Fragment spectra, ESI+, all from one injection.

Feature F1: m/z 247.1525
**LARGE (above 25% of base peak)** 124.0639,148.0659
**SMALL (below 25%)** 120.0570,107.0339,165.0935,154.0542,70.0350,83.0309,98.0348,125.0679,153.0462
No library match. No formula scored well. Small ions: 107.0339 C3H7O4+, 98.0348 C3H4N3O+. Retention 6.5 min.

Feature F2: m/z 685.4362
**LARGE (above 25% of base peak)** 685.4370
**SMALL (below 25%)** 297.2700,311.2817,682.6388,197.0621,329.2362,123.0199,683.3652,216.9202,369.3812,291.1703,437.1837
Ion formula probably C42H63NaO4P+. A better scan would help confirm this. Retention 6.6 min.

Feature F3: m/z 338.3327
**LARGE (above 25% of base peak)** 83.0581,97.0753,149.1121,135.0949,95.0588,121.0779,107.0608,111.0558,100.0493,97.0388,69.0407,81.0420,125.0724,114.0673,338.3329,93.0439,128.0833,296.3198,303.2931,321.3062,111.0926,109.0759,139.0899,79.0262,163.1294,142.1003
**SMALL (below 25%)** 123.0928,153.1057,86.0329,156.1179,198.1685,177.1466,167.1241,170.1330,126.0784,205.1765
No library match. No formula scored well. Precursor loses NH3 to 321.3062. Small ions: 111.0558 C5H7N2O+, 109.0759 C6H9N2+, 107.0608 C6H7N2+. Retention 6.8 min.

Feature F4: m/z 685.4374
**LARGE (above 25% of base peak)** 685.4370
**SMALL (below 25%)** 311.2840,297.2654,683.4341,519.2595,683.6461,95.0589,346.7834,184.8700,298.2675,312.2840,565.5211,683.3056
Ion formula probably C37H67O7P2+. A better scan would help confirm this. Retention 7.1 min.

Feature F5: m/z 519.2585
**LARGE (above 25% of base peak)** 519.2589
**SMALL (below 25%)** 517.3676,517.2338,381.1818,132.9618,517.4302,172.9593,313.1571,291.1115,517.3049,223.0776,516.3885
Ion formula probably C27H34F3N4O3+. A better scan would help confirm this. Retention 7.5 min.

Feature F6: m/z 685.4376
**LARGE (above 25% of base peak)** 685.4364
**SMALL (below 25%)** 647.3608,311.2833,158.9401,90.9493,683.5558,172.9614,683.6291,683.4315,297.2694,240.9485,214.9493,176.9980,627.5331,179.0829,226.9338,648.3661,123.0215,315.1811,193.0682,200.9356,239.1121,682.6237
The ion is C42H63NaO4P+. This ion alone may not settle the call. Retention 7.7 min.

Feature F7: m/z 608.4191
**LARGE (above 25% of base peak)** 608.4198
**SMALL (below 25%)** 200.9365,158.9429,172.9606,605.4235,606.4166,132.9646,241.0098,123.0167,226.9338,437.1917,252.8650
Ion formula probably C31H64NO6P2+. A better scan would help confirm this. Retention 7.9 min.

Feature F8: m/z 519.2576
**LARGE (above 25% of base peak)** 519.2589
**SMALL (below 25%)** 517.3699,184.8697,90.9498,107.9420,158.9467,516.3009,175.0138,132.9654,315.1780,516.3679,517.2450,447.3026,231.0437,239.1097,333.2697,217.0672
Ion formula probably C27H34F3N4O3+. A better scan would help confirm this. Retention 7.9 min.

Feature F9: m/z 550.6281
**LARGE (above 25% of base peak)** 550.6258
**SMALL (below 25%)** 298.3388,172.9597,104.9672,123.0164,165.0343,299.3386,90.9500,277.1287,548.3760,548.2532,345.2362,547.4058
Reads as inorganic or metal-containing ion. A better scan would help confirm this. (p = 0.78). Retention 8.1 min.

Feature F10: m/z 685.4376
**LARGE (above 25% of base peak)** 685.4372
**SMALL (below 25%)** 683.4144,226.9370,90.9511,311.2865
The ion is C42H63NaO4P+. This ion alone may not settle the call. Retention 8.2 min.

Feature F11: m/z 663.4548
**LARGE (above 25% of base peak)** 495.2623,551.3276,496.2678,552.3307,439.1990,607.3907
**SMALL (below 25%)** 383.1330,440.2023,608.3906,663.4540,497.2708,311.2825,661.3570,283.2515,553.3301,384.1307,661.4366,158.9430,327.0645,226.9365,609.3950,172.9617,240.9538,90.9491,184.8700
The ion is C42H64O4P+. A better scan would help confirm this. Retention 8.5 min.

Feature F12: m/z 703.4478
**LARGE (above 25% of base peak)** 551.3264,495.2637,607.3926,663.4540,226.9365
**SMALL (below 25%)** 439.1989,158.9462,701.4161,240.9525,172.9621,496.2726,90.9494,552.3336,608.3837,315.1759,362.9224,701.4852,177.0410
Ion formula probably C42H65NaO5P+. (p = 0.87). Retention 8.5 min.
Peak assignments: 158.9462 C2HNaO5P+; 495.2637 C28H41NaO4P+; 551.3264 C32H49NaO4P+; 607.3926 C38H56O4P+ loss of C4H9NaO; 663.4540 C42H64O4P+ loss of HNaO

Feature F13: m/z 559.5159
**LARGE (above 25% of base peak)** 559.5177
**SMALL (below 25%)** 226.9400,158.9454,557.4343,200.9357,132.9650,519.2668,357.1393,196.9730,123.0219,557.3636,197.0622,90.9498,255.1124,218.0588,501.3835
Reads as inorganic or metal-containing ion. A better scan would help confirm this. (p = 0.78). Retention 8.6 min.

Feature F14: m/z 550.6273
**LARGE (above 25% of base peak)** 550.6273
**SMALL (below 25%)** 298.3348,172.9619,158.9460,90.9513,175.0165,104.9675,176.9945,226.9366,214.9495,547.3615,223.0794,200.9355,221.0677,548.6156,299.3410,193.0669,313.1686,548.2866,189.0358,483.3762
Reads as inorganic or metal-containing ion. A better scan would help confirm this. (p = 0.78). Retention 8.7 min.

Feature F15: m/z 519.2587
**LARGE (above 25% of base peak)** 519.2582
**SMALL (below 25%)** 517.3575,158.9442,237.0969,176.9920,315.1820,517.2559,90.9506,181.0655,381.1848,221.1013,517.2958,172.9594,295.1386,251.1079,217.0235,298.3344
Ion formula probably C27H34F3N4O3+. A better scan would help confirm this. Retention 8.8 min.

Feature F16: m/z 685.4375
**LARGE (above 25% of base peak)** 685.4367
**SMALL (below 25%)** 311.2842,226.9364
[M+Na]+ of C42H63O4P, probably Tris(2,4-di-tert-butylphenyl)phosphate, CC(C)(C)c1ccc(OP(=O)(Oc2ccc(C(C)(C)C)cc2C(C)(C)C)Oc2ccc(C(C)(C)C)cc2C(C)(C)C)c(C(C)(C)C)c1. Likely class: Organic phosphoric acids and derivatives. This ion alone may not settle the call. (p = 0.74). Retention 8.8 min.

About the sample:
Sample origin: Roseomonas sp.
Acquired on: impact HD
Material: culture extract of skin isolate
Extract: SPE HLB, 100% MeOH elution
Setting: human skin isolate
Medium: TSB
Study: Human Skin Microbiome Isolates
